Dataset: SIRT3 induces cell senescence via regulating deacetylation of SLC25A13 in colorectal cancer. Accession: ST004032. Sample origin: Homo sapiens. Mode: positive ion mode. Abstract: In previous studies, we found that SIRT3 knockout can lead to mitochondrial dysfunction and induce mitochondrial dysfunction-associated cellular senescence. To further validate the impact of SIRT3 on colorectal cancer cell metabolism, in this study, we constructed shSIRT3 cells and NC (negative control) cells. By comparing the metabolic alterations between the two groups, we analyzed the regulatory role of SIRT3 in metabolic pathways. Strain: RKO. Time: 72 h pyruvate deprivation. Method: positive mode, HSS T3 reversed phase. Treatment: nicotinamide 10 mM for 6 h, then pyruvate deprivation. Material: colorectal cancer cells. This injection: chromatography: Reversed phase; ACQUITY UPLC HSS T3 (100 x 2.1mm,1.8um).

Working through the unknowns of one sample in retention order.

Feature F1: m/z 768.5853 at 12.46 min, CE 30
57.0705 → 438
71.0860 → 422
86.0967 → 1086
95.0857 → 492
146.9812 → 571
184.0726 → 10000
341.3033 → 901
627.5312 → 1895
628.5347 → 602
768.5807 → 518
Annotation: Tentative composition C44H83NO7P+. (p = 0.85) The spectrum may be mixed.
Fragment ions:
- 57.0705 = C4H9+
- 71.0860 = C5H11+
- 86.0967 = C5H12N+
- 95.0857 = C7H11+
- 184.0726 = C5H15NO4P+
- 768.5807 = C44H83NO7P+ precursor

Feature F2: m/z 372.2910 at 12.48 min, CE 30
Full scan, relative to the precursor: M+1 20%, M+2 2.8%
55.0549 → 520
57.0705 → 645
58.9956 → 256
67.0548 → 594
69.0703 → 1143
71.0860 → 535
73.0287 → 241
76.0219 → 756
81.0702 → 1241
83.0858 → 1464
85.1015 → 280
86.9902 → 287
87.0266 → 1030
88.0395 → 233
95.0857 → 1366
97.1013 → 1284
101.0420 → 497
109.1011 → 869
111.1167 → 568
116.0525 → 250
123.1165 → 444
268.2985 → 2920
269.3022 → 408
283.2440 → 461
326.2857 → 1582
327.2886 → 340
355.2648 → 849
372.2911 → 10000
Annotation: C21H42NO2S+; most likely C21H41NO2S as [M+H]+. No structure assigned. Likely class: Carboxylic acids and derivatives. (p = 0.92).
Candidates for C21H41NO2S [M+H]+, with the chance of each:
- CCCCCCCCCCCCCCCCCC1NC(C(=O)O)CS1 (in silico), p=20%
- other, p=80%
Fragment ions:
- 55.0549 = C4H7+
- 57.0705 = C4H9+
- 58.9956 = C2H3S+
- 67.0548 = C5H7+
- 69.0703 = C5H9+
- 71.0860 = C5H11+
- 73.0287 = C3H5O2+
- 76.0219 = C2H6NS+
- 81.0702 = C6H9+
- 83.0858 = C6H11+
- 85.1015 = C6H13+
- 86.9902 = C3H3OS+
- 87.0266 = C4H7S+
- 88.0395 = C3H6NO2+
- 95.0857 = C7H11+
- 97.1013 = C7H13+
- 101.0420 = C5H9S+
- 109.1011 = C8H13+
- 111.1167 = C8H15+
- 116.0525 = C5H10NS+
- 123.1165 = C9H15+
- 283.2440 = C18H35S+ (loss of C3H7NO2)
- 355.2648 = C21H39O2S+ (loss of NH3)
- 372.2911 = C21H42NO2S+ precursor

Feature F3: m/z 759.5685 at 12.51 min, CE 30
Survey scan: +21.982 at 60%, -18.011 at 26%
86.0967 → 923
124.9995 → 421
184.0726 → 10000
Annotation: A weak lead: PC 34:2, C42H80NO8P, [M+H]+. The selected precursor is its M+1 isotope peak. (p = 0.50)

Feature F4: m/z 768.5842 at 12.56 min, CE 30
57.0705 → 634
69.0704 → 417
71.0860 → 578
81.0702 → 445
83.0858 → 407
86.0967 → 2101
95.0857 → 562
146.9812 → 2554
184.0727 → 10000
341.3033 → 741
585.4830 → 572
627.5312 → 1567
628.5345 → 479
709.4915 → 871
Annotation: Tentative composition C44H83NO7P+. Likely class: Glycerophospholipids. (p = 0.85) The spectrum may be mixed.
Fragment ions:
- 57.0705 = C4H9+
- 69.0704 = C5H9+
- 71.0860 = C5H11+
- 81.0702 = C6H9+
- 83.0858 = C6H11+
- 86.0967 = C5H12N+
- 95.0857 = C7H11+
- 184.0727 = C5H15NO4P+

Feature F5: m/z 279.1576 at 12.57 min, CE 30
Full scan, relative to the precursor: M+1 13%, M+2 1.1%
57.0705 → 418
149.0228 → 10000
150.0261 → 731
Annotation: [M+H]+ of C16H22O4; a weak lead is Dibutyl phthalate, CCCCOC(=O)c1ccccc1C(=O)OCCCC or something close to it. Likely class: Benzene and substituted derivatives. (p = 0.55).
Candidates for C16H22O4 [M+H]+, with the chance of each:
- Dibutyl phthalate, CCCCOC(=O)c1ccccc1C(=O)OCCCC, p=55%
- Diisobutyl phthalate, CC(C)COC(=O)c1ccccc1C(=O)OCC(C)C, p=11%
- other, p=34%
Fragment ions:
- 57.0705 = C4H9+
- 149.0228 = C8H5O3+

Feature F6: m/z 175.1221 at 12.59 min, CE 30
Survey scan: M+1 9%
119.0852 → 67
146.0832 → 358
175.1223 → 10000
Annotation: C11H15N2+; most likely C11H14N2 as [M+H]+. No structure assigned. (p = 0.83).
Fragment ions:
- 119.0852 = C9H11+ (loss of C2H4N2)
- 146.0832 = C9H10N2+•
- 175.1223 = C11H15N2+ precursor

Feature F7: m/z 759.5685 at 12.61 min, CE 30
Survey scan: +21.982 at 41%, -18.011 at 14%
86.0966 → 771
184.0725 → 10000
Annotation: A weak lead: PC 34:2, C42H80NO8P, [M+H]+. The selected precursor is its M+1 isotope peak. (p = 0.50)

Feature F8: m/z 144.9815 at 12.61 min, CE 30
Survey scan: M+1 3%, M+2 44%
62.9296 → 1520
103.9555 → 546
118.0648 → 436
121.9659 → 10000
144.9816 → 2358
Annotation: Reads as inorganic or metal-containing ion. (p = 0.80)

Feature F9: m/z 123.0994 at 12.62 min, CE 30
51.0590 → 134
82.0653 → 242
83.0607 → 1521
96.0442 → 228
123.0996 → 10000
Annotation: Tentative composition C8H12N+. The selected precursor is its M+1 isotope peak. The spectrum may be mixed.

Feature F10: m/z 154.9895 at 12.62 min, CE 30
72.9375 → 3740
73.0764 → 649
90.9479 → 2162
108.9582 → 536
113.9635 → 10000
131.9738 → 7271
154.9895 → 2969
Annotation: Reads as inorganic or metal-containing ion. (p = 0.80)

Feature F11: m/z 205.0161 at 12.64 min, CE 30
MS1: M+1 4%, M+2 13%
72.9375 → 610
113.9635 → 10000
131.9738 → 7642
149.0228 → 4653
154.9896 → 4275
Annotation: Reads as inorganic or metal-containing ion. (p = 0.80)

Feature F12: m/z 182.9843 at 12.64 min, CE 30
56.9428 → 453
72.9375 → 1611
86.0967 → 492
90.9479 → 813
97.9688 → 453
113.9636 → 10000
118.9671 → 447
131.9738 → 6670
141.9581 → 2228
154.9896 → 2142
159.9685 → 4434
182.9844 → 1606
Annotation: Reads as inorganic or metal-containing ion. (p = 0.80)

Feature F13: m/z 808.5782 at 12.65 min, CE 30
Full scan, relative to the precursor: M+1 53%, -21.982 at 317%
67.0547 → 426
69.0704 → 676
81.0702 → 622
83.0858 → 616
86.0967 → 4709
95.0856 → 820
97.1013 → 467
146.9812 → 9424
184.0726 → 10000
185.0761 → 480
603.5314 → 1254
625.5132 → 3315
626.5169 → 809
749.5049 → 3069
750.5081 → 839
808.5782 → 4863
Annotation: Tentative composition C44H84NNaO8P+. (p = 0.77).
Fragment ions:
- 67.0547 = C5H7+
- 69.0704 = C5H9+
- 81.0702 = C6H9+
- 83.0858 = C6H11+
- 86.0967 = C5H12N+
- 95.0856 = C7H11+
- 97.1013 = C7H13+
- 146.9812 = C2H5NaO4P+
- 603.5314 = C37H72NaO4+
- 808.5782 = C44H84NNaO8P+ precursor

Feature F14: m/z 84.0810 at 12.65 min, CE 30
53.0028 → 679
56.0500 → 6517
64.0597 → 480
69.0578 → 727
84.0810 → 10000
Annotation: Tentative composition C5H10N+. (p = 0.86) The spectrum may be mixed.
Fragment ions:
- 56.0500 = C3H6N+ (loss of C2H4)
- 84.0810 = C5H10N+ precursor

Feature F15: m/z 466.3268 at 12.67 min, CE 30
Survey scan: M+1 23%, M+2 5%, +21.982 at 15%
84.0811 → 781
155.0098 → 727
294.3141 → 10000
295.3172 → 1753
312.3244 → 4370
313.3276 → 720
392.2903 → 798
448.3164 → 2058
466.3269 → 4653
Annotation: Ion formula C23H49NO6P+; adduct and structure open.

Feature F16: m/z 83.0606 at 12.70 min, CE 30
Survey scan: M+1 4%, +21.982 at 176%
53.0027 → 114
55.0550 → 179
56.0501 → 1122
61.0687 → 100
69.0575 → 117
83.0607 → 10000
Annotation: C4H7N2+; most likely C4H6N2 as [M+H]+. No structure assigned. (p = 0.72).
Candidates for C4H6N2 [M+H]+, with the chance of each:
- Fomepizole, Cc1cn[nH]c1, p=23%
- 4-methylimidazole, Cc1cnc[nH]1, p=6%
- 1-Methylimidazole, Cn1ccnc1, p=5%
- 2-Methylimidazole, Cc1ncc[nH]1, p=4%
- other, p=62%
Fragment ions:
- 56.0501 = C3H6N+ (loss of HCN)
- 83.0607 = C4H7N2+ precursor

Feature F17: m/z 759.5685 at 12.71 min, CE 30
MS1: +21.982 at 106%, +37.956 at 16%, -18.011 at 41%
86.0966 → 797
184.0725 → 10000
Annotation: A weak lead: PC 34:2, C42H80NO8P, [M+H]+. The selected precursor is its M+1 isotope peak. (p = 0.50)

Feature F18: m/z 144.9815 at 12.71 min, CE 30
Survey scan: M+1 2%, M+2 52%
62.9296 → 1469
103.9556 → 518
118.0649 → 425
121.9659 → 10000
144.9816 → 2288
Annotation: Reads as inorganic or metal-containing ion. (p = 0.80)

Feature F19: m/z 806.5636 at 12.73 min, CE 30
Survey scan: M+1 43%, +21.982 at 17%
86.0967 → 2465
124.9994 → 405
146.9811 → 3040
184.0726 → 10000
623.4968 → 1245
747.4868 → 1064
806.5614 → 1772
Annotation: Tentative composition C44H82NNaO8P+. (p = 0.60).
Fragment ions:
- 86.0967 = C5H12N+
- 146.9811 = C2H5NaO4P+
- 806.5614 = C44H82NNaO8P+ precursor
